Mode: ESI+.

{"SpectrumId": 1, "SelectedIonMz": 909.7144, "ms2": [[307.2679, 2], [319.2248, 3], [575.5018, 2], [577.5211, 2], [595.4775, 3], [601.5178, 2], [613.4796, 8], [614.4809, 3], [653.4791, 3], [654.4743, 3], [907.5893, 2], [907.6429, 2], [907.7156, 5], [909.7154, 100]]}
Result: Tentative composition C55H98NaO8+. A better scan would help confirm this. Eluted at 11.7 min.

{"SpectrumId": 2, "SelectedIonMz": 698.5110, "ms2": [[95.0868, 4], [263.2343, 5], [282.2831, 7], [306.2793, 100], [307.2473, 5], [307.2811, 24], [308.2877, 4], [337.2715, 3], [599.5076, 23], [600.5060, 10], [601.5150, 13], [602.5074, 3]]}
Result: Tentative composition C39H73NO7P+. This ion alone may not settle the call. Eluted at 9.6 min.
Peak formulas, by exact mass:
  306.2793 = C20H36NO+
  600.5060 = C39H68O4+•
  601.5150 = C39H69O4+ (H4NO3P lost)

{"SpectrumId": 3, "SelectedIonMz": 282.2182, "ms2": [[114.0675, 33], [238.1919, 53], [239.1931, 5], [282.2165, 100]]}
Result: Tentative composition C15H28N3O2+. A better scan would help confirm this. Eluted at 5.0 min.
Peak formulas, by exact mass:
  238.1919 = C13H24N3O+ (C2H4O lost)
  282.2165 = C15H28N3O2+ (precursor)

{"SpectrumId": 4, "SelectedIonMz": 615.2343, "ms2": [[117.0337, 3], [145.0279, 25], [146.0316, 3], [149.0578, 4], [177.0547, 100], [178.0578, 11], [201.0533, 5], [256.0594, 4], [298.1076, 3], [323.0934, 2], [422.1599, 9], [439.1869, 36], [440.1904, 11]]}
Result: Tentative composition C34H35N2O9+. Eluted at 5.1 min.
Peak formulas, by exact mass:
  145.0279 = C9H5O2+
  177.0547 = C10H9O3+
  201.0533 = C12H9O3+
  422.1599 = C24H24NO6+

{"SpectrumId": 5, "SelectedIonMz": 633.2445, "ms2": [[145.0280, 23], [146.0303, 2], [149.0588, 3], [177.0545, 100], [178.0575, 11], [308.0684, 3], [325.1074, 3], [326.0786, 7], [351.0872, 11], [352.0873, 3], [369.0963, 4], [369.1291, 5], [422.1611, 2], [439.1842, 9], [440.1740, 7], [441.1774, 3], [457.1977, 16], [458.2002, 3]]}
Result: Tentative composition C34H37N2O10+. This ion alone may not settle the call. Eluted at 5.0 min.
Peak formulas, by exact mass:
  145.0280 = C9H5O2+
  177.0545 = C10H9O3+
  351.0872 = C20H15O6+
  369.0963 = C20H17O7+
  369.1291 = C16H21N2O8+
  439.1842 = C24H27N2O6+

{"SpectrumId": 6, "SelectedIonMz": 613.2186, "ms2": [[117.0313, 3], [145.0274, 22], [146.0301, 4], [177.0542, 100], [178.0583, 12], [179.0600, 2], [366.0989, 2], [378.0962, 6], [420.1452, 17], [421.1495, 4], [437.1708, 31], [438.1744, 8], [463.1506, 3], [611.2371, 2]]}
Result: Tentative composition C34H33N2O9+. Eluted at 5.4 min.
Peak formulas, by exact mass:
  145.0274 = C9H5O2+
  177.0542 = C10H9O3+
  378.0962 = C21H16NO6+
  420.1452 = C24H22NO6+

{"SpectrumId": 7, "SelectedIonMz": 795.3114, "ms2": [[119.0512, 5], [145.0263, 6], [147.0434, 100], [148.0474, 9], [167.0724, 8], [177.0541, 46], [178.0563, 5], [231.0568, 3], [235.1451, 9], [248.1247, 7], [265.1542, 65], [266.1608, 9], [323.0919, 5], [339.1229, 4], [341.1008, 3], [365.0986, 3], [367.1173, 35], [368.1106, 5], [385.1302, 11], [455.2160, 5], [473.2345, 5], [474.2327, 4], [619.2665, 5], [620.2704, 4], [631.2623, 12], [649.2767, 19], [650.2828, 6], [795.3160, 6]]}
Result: Tentative composition C44H47N2O12+. Eluted at 5.3 min.
Peak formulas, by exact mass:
  147.0434 = C9H7O2+
  177.0541 = C10H9O3+
  235.1451 = C13H19N2O2+
  265.1542 = C14H21N2O3+
  266.1608 = C11H24NO6+
  367.1173 = C21H19O6+
  368.1106 = C20H18NO6+
  455.2160 = C25H31N2O6+
  474.2327 = C22H36NO10+
  795.3160 = C44H47N2O12+ (precursor)

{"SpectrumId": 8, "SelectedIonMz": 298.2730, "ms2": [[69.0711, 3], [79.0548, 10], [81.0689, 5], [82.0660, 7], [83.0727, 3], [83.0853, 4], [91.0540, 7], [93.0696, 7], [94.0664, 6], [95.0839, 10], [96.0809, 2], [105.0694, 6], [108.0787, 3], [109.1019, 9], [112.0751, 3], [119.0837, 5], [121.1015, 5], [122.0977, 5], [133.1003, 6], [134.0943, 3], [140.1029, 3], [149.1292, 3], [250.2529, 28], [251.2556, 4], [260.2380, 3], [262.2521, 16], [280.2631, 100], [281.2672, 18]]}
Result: Tentatively the lipid SPB 18:2;O2 (C18H35NO2, [M+H]+). Eluted at 6.3 min.
Peak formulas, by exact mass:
  79.0548 = C6H7+
  81.0689 = C6H9+
  82.0660 = C5H8N+
  91.0540 = C7H7+
  93.0696 = C7H9+
  105.0694 = C8H9+
  109.1019 = C8H13+
  121.1015 = C9H13+
  133.1003 = C10H13+
  250.2529 = C17H32N+ (CH4O2 lost)
  262.2521 = C18H32N+ (2 H2O lost)
  280.2631 = C18H34NO+ (H2O lost)

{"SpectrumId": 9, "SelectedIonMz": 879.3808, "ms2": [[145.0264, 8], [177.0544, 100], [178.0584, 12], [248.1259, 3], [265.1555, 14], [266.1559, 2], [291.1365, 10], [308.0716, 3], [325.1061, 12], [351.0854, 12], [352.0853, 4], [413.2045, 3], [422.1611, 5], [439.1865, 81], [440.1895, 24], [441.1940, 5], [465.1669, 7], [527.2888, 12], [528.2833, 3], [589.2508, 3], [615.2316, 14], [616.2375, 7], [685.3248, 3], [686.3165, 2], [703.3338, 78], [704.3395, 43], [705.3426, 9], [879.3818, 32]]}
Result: Tentative composition C48H55N4O12+. Eluted at 5.3 min.
Peak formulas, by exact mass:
  177.0544 = C10H9O3+
  265.1555 = C14H21N2O3+
  291.1365 = C20H19O2+
  422.1611 = C24H24NO6+
  616.2375 = C31H38NO12+
  879.3818 = C48H55N4O12+ (precursor)

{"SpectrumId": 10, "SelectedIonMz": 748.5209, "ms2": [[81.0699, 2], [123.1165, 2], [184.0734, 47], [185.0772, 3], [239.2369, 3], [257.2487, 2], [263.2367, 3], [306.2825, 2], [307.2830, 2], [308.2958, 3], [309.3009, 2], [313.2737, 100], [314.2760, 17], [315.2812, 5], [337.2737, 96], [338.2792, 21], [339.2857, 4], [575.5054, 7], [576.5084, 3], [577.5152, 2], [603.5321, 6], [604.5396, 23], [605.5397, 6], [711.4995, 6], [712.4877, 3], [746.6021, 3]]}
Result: Tentatively the lipid PE O-36:4 (C41H76NO7P, [M+Na]+). This ion alone may not settle the call. Eluted at 9.9 min.
Peak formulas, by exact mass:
  313.2737 = C19H37O3+
  337.2737 = C21H37O3+
  339.2857 = C19H40NaO3+

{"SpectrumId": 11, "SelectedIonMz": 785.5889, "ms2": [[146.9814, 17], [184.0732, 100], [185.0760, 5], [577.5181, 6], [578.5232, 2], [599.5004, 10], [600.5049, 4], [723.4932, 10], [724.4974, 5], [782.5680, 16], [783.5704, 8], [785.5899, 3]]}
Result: Likely the lipid PC 36:3 (C44H82NO8P, [M+H]+). The selected precursor is its M+1 isotope peak. Eluted at 13.2 min.

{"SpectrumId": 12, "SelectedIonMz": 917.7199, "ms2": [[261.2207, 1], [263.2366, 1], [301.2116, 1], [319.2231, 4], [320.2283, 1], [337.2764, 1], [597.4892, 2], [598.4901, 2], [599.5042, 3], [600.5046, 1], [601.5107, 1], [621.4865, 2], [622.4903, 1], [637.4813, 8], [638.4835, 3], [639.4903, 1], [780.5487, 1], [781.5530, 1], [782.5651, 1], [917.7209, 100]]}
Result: Tentative composition C57H98NaO7+. Eluted at 13.1 min.
Peak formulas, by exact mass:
  261.2207 = C18H29O+
  263.2366 = C18H31O+
  301.2116 = C18H30NaO2+
  319.2231 = C18H32NaO3+
  597.4892 = C39H65O4+
  598.4901 = C37H67NaO4+•
  639.4903 = C39H68NaO5+
  917.7209 = C57H98NaO7+ (precursor)

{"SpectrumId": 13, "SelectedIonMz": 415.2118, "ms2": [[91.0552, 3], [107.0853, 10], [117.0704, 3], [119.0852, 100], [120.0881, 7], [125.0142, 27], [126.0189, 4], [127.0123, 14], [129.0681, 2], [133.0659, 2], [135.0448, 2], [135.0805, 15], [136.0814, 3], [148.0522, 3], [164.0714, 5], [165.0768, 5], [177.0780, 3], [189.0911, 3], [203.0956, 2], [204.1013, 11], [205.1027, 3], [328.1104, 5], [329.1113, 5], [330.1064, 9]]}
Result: Ion C24H31O6+, likely [M+H]+ of C24H30O6; structure open. Eluted at 6.3 min.
Peak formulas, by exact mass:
  107.0853 = C8H11+
  119.0852 = C9H11+
  135.0805 = C9H11O+

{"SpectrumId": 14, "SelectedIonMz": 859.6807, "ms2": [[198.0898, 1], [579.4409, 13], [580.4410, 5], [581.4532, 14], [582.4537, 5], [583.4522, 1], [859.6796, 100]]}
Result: Tentative composition C54H92NaO6+. Eluted at 11.8 min.
Peak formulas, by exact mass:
  580.4410 = C36H61NaO4+•
  859.6796 = C54H92NaO6+ (precursor)

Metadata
Source given for the study: food metagenome
Acquired on: maXis
Method: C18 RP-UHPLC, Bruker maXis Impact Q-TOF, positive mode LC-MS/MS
Material: food and beverage
Extract: ethanol
Dataset: Global Foodomics dataset 3500
Repository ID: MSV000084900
